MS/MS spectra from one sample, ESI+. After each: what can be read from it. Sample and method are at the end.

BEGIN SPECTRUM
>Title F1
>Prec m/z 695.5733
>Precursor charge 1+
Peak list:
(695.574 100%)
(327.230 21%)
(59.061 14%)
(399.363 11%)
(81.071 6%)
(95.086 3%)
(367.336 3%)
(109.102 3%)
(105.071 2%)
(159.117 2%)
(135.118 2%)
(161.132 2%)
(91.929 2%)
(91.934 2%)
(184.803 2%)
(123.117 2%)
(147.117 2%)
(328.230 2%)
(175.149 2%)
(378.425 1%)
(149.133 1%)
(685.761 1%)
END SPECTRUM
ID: A weak lead: CE 20:4, C47H76O2, [M+Na]+. RT = 997 s.
Peaks:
  695.574: C47H76NaO2+ (precursor)
  327.230: C20H32NaO2+
  175.149: C13H19+
  161.132: C12H17+
  159.117: C12H15+
  149.133: C11H17+
  147.117: C11H15+
  135.118: C10H15+
  123.117: C9H15+
  109.102: C8H13+
  105.071: C8H9+
  95.086: C7H11+
  81.071: C6H9+

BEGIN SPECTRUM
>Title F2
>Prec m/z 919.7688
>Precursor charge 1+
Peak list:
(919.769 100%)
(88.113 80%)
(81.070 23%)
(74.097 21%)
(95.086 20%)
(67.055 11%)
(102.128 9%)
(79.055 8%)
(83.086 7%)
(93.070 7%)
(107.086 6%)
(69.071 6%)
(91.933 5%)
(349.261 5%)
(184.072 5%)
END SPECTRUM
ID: Best ion formula, uncertain: C58H104NaO6+. Another ion of the same compound would help confirm this. RT = 998 s

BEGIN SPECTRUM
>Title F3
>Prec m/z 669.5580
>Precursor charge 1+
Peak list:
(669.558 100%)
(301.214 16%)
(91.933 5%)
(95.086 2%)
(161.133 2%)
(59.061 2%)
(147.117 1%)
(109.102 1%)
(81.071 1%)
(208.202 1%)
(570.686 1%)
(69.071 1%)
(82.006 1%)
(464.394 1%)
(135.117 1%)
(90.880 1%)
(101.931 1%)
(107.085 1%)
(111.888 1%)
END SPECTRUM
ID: Probably CE 18:3, C45H74O2, as [M+Na]+. RT = 994 s.
Peaks:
  669.558: C45H74NaO2+ (precursor)
  301.214: C18H30NaO2+
  161.133: C12H17+
  147.117: C11H15+
  135.117: C10H15+
  109.102: C8H13+
  107.085: C8H11+
  95.086: C7H11+
  81.071: C6H9+
  69.071: C5H9+

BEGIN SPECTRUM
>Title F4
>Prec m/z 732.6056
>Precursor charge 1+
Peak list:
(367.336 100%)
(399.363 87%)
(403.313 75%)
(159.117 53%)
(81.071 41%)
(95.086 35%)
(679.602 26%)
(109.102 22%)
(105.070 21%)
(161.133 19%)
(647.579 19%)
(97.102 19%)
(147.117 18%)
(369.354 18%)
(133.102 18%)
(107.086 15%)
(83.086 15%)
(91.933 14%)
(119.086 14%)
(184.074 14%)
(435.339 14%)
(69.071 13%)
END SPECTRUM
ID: By mass alone: 133.102 C10H13+, 119.086 C9H11+, 109.102 C8H13+, 105.070 C8H9+, 97.102 C7H13+, 95.086 C7H11+, 83.086 C6H11+, 81.071 C6H9+, 69.071 C5H9+. RT = 996 s

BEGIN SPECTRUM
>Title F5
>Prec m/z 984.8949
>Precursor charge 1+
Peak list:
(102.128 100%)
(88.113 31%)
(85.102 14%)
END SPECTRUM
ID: Best ion formula, uncertain: C63H118NO6+. RT = 995 s.
Peaks:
  85.102: C6H13+

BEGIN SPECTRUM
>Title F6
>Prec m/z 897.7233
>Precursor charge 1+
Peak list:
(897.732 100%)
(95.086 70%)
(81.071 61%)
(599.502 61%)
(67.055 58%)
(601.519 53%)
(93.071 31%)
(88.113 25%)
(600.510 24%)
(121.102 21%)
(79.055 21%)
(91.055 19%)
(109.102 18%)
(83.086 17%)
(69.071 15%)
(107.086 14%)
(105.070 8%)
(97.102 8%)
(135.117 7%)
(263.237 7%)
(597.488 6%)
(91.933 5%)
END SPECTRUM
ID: Best ion formula, uncertain: C55H102KO6+. RT = 1001 s.
Peaks:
  897.732: C55H102KO6+ (precursor)
  601.519: C39H69O4+
  599.502: C39H67O4+
  597.488: C34H70KO5+
  263.237: C18H31O+
  135.117: C10H15+
  121.102: C9H13+
  109.102: C8H13+
  107.086: C8H11+
  105.070: C8H9+
  97.102: C7H13+
  95.086: C7H11+
  93.071: C7H9+
  91.055: C7H7+
  83.086: C6H11+
  81.071: C6H9+
  79.055: C6H7+
  69.071: C5H9+
  67.055: C5H7+

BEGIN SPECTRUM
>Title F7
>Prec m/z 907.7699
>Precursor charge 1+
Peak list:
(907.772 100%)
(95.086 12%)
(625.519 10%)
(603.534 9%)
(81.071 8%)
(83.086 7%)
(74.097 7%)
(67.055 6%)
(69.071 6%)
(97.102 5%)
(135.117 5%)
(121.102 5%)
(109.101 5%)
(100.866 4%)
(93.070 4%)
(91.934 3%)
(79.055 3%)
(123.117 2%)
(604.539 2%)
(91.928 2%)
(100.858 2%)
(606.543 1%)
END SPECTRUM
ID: Ion C57H104NaO6+, likely [M+Na]+ of C57H104O6; structure open. Likely class: Glycerolipids. RT = 999 s.
Peaks:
  907.772: C57H104NaO6+ (precursor)
  135.117: C10H15+
  123.117: C9H15+
  121.102: C9H13+
  109.101: C8H13+
  97.102: C7H13+
  95.086: C7H11+
  93.070: C7H9+
  83.086: C6H11+
  81.071: C6H9+
  79.055: C6H7+
  69.071: C5H9+
  67.055: C5H7+

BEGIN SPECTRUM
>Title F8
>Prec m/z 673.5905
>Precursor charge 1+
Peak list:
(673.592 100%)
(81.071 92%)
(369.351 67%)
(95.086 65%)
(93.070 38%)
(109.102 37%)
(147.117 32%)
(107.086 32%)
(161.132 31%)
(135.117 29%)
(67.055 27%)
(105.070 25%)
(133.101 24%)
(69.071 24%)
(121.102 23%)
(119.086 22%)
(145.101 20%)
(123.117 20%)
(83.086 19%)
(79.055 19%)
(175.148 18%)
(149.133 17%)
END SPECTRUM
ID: Probably CE 20:4, C47H76O2, as [M+H]+. RT = 1001 s.
Peaks:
  673.592: C47H77O2+ (precursor)
  369.351: C27H45+
  175.148: C13H19+
  161.132: C12H17+
  149.133: C11H17+
  147.117: C11H15+
  145.101: C11H13+
  135.117: C10H15+
  133.101: C10H13+
  123.117: C9H15+
  121.102: C9H13+
  119.086: C9H11+
  109.102: C8H13+
  107.086: C8H11+
  105.070: C8H9+
  95.086: C7H11+
  93.070: C7H9+
  83.086: C6H11+
  81.071: C6H9+
  79.055: C6H7+
  69.071: C5H9+
  67.055: C5H7+

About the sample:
Sample origin: Homo sapiens
Acquired on: Q-Exactive
Preparation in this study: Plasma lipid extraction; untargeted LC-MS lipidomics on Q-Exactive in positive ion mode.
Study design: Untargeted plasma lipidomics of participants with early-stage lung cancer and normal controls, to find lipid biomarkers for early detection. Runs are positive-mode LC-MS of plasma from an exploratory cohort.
Clinical group: early-stage lung cancer
Material: plasma
Method: positive mode LC-MS, Q-Exactive
Title: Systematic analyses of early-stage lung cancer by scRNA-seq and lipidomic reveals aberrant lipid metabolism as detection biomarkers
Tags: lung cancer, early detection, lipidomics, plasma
